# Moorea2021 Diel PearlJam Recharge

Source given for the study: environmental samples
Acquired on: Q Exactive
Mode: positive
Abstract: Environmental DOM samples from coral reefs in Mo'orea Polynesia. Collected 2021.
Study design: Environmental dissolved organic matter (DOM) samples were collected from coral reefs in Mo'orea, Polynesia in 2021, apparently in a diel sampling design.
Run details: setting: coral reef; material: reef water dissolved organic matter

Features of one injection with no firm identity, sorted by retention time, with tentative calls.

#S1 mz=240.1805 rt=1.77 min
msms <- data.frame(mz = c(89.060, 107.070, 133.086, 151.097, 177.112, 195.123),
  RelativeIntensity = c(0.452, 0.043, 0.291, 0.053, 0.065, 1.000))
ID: [M+NH4]+ of C10H22O5, probably 3,6,9,12-Tetraoxatetradecan-1-ol, CCOCCOCCOCCOCCO. Class: Organooxygen compounds.
Annotated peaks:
- 89.060 = C4H9O2+
- 107.070 = C4H11O3+
- 151.097 = C6H15O4+ loss of C4H11NO
- 177.112 = C8H17O4+ loss of C2H9NO
- 195.123 = C8H19O5+ loss of C2H7N
Ranked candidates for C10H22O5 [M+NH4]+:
- 3,6,9,12-Tetraoxatetradecan-1-ol, CCOCCOCCOCCOCCO, p=0.73
- something else, p=0.27

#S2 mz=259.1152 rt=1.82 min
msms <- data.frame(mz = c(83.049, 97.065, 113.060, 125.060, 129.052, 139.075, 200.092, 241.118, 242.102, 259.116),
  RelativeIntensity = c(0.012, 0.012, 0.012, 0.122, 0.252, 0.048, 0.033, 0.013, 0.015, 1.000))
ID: Ion formula probably C10H20NaO6+.
Annotated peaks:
- 83.049 = C5H7O+
- 97.065 = C6H9O+
- 113.060 = C6H9O2+
- 125.060 = C7H9O2+
- 129.052 = C4H10NaO3+
- 139.075 = C8H11O2+
- 259.116 = precursor

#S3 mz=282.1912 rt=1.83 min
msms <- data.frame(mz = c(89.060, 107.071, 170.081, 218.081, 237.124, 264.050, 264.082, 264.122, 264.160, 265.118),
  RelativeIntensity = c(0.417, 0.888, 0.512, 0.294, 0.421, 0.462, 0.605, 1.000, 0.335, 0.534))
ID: Ion formula probably C12H28NO6+. Another ion of the same compound would help confirm this.

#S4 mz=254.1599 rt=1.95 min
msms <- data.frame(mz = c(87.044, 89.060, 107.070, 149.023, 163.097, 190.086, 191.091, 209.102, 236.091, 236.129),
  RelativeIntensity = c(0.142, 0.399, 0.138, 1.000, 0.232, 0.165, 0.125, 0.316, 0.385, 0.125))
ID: Ion formula probably C10H24NO6+.

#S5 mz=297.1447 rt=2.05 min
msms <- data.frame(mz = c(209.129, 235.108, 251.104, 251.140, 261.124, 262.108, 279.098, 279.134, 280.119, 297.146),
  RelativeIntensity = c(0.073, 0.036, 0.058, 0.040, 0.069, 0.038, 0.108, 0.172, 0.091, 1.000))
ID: Ion formula probably C14H21N2O5+.
Annotated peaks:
- 209.129 = C11H17N2O2+ loss of C3H4O3
- 235.108 = C12H15N2O3+ loss of C2H6O2
- 261.124 = C14H17N2O3+ loss of 2 H2O
- 262.108 = C14H16NO4+ loss of H2O + NH3
- 279.134 = C14H19N2O4+ loss of H2O
- 297.146 = precursor

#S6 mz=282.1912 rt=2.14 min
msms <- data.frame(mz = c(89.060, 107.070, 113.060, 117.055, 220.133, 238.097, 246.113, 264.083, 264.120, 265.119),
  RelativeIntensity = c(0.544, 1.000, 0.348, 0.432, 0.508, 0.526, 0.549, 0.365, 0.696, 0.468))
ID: Ion formula probably C12H28NO6+. Another ion of the same compound would help confirm this.

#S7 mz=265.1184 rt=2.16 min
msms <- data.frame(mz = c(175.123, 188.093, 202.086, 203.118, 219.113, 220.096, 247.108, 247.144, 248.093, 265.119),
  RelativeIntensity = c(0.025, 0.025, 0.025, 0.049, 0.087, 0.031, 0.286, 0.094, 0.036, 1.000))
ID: Ion formula probably C13H17N2O4+.
Annotated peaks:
- 175.123 = C11H15N2+ loss of C2H2O4
- 202.086 = C12H12NO2+ loss of CH5NO2
- 203.118 = C12H15N2O+ loss of CH2O3
- 219.113 = C12H15N2O2+ loss of CH2O2
- 220.096 = C12H14NO3+ loss of CH3NO
- 247.108 = C13H15N2O3+ loss of H2O
- 248.093 = C13H14NO4+ loss of NH3
- 265.119 = precursor

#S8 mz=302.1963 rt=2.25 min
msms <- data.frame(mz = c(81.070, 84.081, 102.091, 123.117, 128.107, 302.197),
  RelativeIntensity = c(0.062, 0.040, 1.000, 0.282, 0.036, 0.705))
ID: [M+H]+ of C15H27NO5; best candidate, uncertain: CC1(C)CC(OC(=O)CCC(=O)O)CC(C)(C)N1CCO.
Annotated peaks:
- 81.070 = C6H9+
- 84.081 = C5H10N+
- 102.091 = C5H12NO+
- 123.117 = C9H15+
- 302.197 = precursor
Ranked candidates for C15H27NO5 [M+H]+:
- CC1(C)CC(OC(=O)CCC(=O)O)CC(C)(C)N1CCO, p=0.66
- CC1(C)CC(O)CC(C)(C)N1CCOC(=O)CCC(=O)O, p=0.05
- CCON1C(C)(C)CC(OC(=O)CCC(=O)O)CC1(C)C, p=0.04
- CC(O)N1C(C)(C)CC(OC(=O)CCC(=O)O)CC1(C)C, p=0.03
- something else, p=0.22

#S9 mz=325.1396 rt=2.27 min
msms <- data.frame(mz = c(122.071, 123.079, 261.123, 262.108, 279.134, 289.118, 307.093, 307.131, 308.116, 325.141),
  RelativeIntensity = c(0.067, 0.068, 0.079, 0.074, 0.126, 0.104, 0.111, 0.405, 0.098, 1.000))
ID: Ion C15H21N2O6+, likely [M+H]+ of C15H20N2O6; structure open.

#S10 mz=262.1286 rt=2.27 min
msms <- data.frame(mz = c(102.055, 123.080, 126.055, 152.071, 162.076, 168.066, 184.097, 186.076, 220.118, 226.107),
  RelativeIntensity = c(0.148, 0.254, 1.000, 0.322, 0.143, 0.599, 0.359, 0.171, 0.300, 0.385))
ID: Ion C11H20NO6+, likely [M+H]+ of C11H19NO6; structure open.
Annotated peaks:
- 102.055 = C4H8NO2+
- 123.080 = C8H11O+
- 126.055 = C6H8NO2+
- 152.071 = C8H10NO2+
- 162.076 = C6H12NO4+
- 168.066 = C8H10NO3+ loss of C3H10O3
- 184.097 = C9H14NO3+ loss of C2H6O3
- 186.076 = C8H12NO4+ loss of C3H8O2
- 220.118 = C9H18NO5+ loss of C2H2O
- 226.107 = C11H16NO4+ loss of 2 H2O

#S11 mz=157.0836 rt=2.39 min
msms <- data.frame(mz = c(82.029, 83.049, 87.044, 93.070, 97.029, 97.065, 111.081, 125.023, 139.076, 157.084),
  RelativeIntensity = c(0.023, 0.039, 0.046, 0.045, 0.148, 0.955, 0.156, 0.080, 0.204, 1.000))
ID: [M+Na]+ of C6H14O3; best candidate, uncertain: 2-(2-Ethoxyethoxy)ethanol, CCOCCOCCO. Class: Organooxygen compounds. Another ion of the same compound would help confirm this.
Annotated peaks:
- 83.049 = C5H7O+ loss of CH7NaO2
- 87.044 = C4H7O2+ loss of C2H7NaO
- 97.065 = C6H9O+ loss of H5NaO2
- 157.084 = precursor

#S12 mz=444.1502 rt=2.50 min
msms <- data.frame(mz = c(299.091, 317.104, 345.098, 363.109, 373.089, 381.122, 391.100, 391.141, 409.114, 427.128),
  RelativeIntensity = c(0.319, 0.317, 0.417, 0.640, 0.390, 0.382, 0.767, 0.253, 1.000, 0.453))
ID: Ion C19H26NO11+, likely [M+NH4]+ of C19H22O11; structure open.

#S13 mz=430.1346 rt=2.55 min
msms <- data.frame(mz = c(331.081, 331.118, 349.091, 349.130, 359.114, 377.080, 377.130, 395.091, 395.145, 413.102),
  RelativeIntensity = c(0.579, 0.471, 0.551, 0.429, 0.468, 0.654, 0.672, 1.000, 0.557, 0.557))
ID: Ion C18H24NO11+, likely [M+NH4]+ of C18H20O11; structure open.
Annotated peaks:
- 331.081 = C17H15O7+ loss of CH9NO4
- 349.091 = C17H17O8+ loss of CH7NO3

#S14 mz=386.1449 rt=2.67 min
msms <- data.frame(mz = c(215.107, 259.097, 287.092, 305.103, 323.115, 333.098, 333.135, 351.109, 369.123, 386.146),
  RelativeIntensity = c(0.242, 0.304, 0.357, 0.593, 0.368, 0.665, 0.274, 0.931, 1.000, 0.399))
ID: Ion C17H24NO9+, likely [M+NH4]+ of C17H20O9; structure open.
Annotated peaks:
- 215.107 = C14H15O2+
- 259.097 = C15H15O4+
- 287.092 = C16H15O5+ loss of CH9NO4
- 305.103 = C16H17O6+ loss of CH7NO3
- 333.098 = C17H17O7+ loss of 2 H2O + NH3
- 386.146 = precursor

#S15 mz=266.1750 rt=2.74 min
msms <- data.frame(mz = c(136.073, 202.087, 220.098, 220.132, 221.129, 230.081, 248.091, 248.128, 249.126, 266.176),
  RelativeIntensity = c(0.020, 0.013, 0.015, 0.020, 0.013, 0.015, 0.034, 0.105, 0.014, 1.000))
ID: Ion formula probably C15H24NO3+. This scan alone may not settle the call.

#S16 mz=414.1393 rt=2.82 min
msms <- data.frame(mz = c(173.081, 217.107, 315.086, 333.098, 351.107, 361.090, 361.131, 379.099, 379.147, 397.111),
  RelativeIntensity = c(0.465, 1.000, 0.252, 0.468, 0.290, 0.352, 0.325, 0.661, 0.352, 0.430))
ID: Ion formula probably C18H24NO10+. Another ion of the same compound would help confirm this.
Annotated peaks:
- 173.081 = C8H13O4+
- 217.107 = C10H17O5+
- 315.086 = C17H15O6+ loss of CH9NO4
- 333.098 = C17H17O7+ loss of CH7NO3
- 351.107 = C17H19O8+ loss of CH5NO2

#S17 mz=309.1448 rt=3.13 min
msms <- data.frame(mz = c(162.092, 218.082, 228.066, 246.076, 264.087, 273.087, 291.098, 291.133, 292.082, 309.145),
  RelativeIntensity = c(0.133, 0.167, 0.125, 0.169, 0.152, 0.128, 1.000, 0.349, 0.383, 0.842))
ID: The ion is C15H21N2O5+.

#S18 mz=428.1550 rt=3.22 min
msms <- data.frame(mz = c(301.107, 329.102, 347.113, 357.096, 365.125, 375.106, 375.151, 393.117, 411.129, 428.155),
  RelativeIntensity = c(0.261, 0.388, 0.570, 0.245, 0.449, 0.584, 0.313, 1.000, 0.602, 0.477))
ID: Ion C19H26NO10+, likely [M+NH4]+ of C19H22O10; structure open.
Annotated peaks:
- 301.107 = C17H17O5+
- 329.102 = C18H17O6+ loss of CH9NO4
- 347.113 = C18H19O7+ loss of CH7NO3
- 357.096 = C19H17O7+ loss of H9NO3
- 365.125 = C18H21O8+ loss of CH5NO2
- 411.129 = C19H23O10+ loss of NH3
- 428.155 = precursor

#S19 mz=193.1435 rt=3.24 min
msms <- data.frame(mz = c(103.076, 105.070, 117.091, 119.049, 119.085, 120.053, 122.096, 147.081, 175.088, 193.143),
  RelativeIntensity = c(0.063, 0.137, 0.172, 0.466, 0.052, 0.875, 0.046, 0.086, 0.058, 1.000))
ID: The ion is C9H21O4+. This scan alone may not settle the call.

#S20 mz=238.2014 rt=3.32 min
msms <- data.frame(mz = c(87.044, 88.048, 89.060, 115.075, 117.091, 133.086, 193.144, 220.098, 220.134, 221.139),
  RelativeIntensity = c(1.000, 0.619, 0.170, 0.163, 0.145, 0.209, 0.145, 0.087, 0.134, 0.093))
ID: Ion C11H28NO4+, likely [M+NH4]+ of C11H24O4; structure open. This scan alone may not settle the call.
Annotated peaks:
- 87.044 = C4H7O2+
- 89.060 = C4H9O2+
- 115.075 = C6H11O2+
- 117.091 = C6H13O2+
- 193.144 = C9H21O4+ loss of C2H7N

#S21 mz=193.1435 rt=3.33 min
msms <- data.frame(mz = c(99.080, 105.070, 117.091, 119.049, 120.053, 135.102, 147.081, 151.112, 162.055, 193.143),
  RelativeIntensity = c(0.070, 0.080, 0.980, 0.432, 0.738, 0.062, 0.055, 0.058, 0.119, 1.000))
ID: Ion C9H21O4+, likely [M+H]+ of C9H20O4; structure open.

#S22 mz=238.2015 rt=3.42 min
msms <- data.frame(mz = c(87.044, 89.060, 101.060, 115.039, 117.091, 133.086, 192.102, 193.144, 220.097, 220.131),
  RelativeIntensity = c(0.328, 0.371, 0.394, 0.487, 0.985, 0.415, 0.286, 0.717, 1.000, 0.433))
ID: Ion formula probably C11H28NO4+. This scan alone may not settle the call.

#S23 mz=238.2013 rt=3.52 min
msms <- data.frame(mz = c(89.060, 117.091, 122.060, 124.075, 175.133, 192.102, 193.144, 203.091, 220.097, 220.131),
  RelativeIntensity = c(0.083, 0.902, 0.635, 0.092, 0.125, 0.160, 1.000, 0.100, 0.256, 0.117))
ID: Ion C11H28NO4+, likely [M+NH4]+ of C11H24O4; structure open.
Annotated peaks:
- 89.060 = C4H9O2+
- 117.091 = C6H13O2+
- 175.133 = C9H19O3+ loss of C2H9NO
- 193.144 = C9H21O4+ loss of C2H7N

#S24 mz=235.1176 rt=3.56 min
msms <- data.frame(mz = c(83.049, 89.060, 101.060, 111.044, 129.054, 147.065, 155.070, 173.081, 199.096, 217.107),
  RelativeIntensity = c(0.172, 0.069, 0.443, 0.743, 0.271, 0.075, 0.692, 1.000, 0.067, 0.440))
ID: [M+H]+ of C10H18O6; best candidate, uncertain: 6-[2-(2-hydroxyethoxy)ethoxy]-6-oxohexanoic acid, O=C(O)CCCCC(=O)OCCOCCO. Class: Hydroxy acids and derivatives.
Annotated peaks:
- 83.049 = C5H7O+
- 89.060 = C4H9O2+
- 101.060 = C5H9O2+
- 111.044 = C6H7O2+
- 129.054 = C6H9O3+
- 147.065 = C6H11O4+ loss of C4H8O2
- 155.070 = C8H11O3+ loss of C2H8O3
- 173.081 = C8H13O4+ loss of C2H6O2
- 199.096 = C10H15O4+ loss of 2 H2O
- 217.107 = C10H17O5+ loss of H2O
Ranked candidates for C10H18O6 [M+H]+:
- 6-[2-(2-hydroxyethoxy)ethoxy]-6-oxohexanoic acid, O=C(O)CCCCC(=O)OCCOCCO, p=0.53
- bis(2-hydroxyethyl) hexanedioate, O=C(CCCCC(=O)OCCO)OCCO, p=0.18
- something else, p=0.29

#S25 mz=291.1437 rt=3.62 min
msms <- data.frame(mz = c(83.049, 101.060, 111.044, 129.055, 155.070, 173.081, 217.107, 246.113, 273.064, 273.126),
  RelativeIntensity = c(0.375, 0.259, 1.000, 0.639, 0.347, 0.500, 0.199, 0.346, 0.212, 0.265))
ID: By mass alone: 173.081 C8H13O4+, 155.070 C8H11O3+, 129.055 C6H9O3+, 111.044 C6H7O2+, 101.060 C5H9O2+, 83.049 C5H7O+. Candidate ion formulas, none certain: C13H23O7+, score 0.27.

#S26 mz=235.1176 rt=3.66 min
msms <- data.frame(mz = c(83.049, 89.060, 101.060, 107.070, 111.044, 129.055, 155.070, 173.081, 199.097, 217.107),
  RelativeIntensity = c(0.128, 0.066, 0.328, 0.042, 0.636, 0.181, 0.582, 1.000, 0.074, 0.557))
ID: [M+H]+ of C10H18O6; best candidate, uncertain: 6-[2-(2-hydroxyethoxy)ethoxy]-6-oxohexanoic acid, O=C(O)CCCCC(=O)OCCOCCO. Class: Hydroxy acids and derivatives.
Annotated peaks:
- 83.049 = C5H7O+
- 89.060 = C4H9O2+
- 101.060 = C5H9O2+
- 107.070 = C4H11O3+
- 111.044 = C6H7O2+
- 129.055 = C6H9O3+
- 155.070 = C8H11O3+ loss of C2H8O3
- 173.081 = C8H13O4+ loss of C2H6O2
- 199.097 = C10H15O4+ loss of 2 H2O
- 217.107 = C10H17O5+ loss of H2O
Ranked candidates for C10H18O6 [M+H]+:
- 6-[2-(2-hydroxyethoxy)ethoxy]-6-oxohexanoic acid, O=C(O)CCCCC(=O)OCCOCCO, p=0.53
- bis(2-hydroxyethyl) hexanedioate, O=C(CCCCC(=O)OCCO)OCCO, p=0.18
- something else, p=0.29

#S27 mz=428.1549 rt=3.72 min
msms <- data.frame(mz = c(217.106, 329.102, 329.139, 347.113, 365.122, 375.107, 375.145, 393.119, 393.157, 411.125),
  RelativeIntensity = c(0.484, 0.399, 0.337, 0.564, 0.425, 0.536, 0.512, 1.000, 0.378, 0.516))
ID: Ion C19H26NO10+, likely [M+NH4]+ of C19H22O10; structure open.
Annotated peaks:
- 217.106 = C10H17O5+
- 329.102 = C18H17O6+ loss of CH9NO4
- 347.113 = C18H19O7+ loss of CH7NO3
- 375.107 = C19H19O8+ loss of 2 H2O + NH3
- 393.119 = C19H21O9+ loss of H2O + NH3

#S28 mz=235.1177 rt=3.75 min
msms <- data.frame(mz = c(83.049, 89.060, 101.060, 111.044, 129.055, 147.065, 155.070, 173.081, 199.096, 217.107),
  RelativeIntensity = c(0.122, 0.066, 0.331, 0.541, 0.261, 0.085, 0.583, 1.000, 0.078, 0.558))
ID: [M+H]+ of C10H18O6; best candidate, uncertain: 6-[2-(2-hydroxyethoxy)ethoxy]-6-oxohexanoic acid, O=C(O)CCCCC(=O)OCCOCCO.
Annotated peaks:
- 83.049 = C5H7O+
- 89.060 = C4H9O2+
- 101.060 = C5H9O2+
- 111.044 = C6H7O2+
- 129.055 = C6H9O3+
- 147.065 = C6H11O4+ loss of C4H8O2
- 155.070 = C8H11O3+ loss of C2H8O3
- 173.081 = C8H13O4+ loss of C2H6O2
- 199.096 = C10H15O4+ loss of 2 H2O
- 217.107 = C10H17O5+ loss of H2O
Ranked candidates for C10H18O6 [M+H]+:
- 6-[2-(2-hydroxyethoxy)ethoxy]-6-oxohexanoic acid, O=C(O)CCCCC(=O)OCCOCCO, p=0.53
- bis(2-hydroxyethyl) hexanedioate, O=C(CCCCC(=O)OCCO)OCCO, p=0.18
- something else, p=0.29

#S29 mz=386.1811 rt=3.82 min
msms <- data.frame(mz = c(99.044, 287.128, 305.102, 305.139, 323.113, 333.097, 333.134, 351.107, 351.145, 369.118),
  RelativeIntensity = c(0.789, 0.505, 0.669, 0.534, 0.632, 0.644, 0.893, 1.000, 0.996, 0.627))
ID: Ion C18H28NO8+, likely [M+NH4]+ of C18H24O8; structure open.
Annotated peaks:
- 99.044 = C5H7O2+
- 287.128 = C17H19O4+ loss of CH9NO4
- 305.102 = C16H17O6+ loss of C2H11NO2
- 305.139 = C17H21O5+ loss of CH7NO3
- 323.113 = C16H19O7+ loss of C2H9NO
- 333.134 = C18H21O6+ loss of 2 H2O + NH3
- 351.145 = C18H23O7+ loss of H2O + NH3

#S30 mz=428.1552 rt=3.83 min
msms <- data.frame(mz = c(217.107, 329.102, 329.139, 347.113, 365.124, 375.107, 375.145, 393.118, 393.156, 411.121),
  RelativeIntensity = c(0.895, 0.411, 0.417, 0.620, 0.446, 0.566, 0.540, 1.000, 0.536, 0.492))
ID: Ion C19H26NO10+, likely [M+NH4]+ of C19H22O10; structure open.
Annotated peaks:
- 217.107 = C10H17O5+
- 329.102 = C18H17O6+ loss of CH9NO4
- 347.113 = C18H19O7+ loss of CH7NO3
- 365.124 = C18H21O8+ loss of CH5NO2
- 375.107 = C19H19O8+ loss of 2 H2O + NH3
- 393.118 = C19H21O9+ loss of H2O + NH3

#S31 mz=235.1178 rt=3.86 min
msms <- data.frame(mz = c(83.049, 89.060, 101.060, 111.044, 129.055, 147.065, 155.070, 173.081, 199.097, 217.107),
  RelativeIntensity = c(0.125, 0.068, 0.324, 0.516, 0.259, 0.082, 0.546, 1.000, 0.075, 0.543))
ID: [M+H]+ of C10H18O6; best candidate, uncertain: 6-[2-(2-hydroxyethoxy)ethoxy]-6-oxohexanoic acid, O=C(O)CCCCC(=O)OCCOCCO. Class: Hydroxy acids and derivatives.
Annotated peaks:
- 83.049 = C5H7O+
- 89.060 = C4H9O2+
- 101.060 = C5H9O2+
- 111.044 = C6H7O2+
- 129.055 = C6H9O3+
- 147.065 = C6H11O4+ loss of C4H8O2
- 155.070 = C8H11O3+ loss of C2H8O3
- 173.081 = C8H13O4+ loss of C2H6O2
- 199.097 = C10H15O4+ loss of 2 H2O
- 217.107 = C10H17O5+ loss of H2O
Ranked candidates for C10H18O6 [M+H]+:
- 6-[2-(2-hydroxyethoxy)ethoxy]-6-oxohexanoic acid, O=C(O)CCCCC(=O)OCCOCCO, p=0.53
- bis(2-hydroxyethyl) hexanedioate, O=C(CCCCC(=O)OCCO)OCCO, p=0.18
- something else, p=0.29

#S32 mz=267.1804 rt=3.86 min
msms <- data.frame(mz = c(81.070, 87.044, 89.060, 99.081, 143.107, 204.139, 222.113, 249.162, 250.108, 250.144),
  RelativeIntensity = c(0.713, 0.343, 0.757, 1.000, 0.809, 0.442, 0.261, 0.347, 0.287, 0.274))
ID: By mass alone: 89.060 C4H9O2+. Often a marker: 89.060 (polyethylene glycol unit); isomers are possible. Candidate ion formulas, none certain: C12H27O6+, score 0.38.

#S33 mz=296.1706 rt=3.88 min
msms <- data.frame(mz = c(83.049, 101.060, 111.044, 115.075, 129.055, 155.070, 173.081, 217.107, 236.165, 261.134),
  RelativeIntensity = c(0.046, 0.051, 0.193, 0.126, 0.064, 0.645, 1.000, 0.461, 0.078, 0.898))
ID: The ion is C12H26NO7+.
Annotated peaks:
- 83.049 = C5H7O+
- 101.060 = C5H9O2+
- 111.044 = C6H7O2+
- 115.075 = C6H11O2+
- 129.055 = C6H9O3+
- 155.070 = C8H11O3+
- 217.107 = C10H17O5+ loss of C2H9NO2
- 261.134 = C12H21O6+ loss of H2O + NH3

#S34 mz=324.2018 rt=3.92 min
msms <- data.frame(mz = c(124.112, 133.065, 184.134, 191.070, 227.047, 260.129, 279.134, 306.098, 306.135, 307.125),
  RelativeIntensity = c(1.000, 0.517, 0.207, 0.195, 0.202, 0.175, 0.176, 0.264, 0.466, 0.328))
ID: The ion is C14H30NO7+. This scan alone may not settle the call.
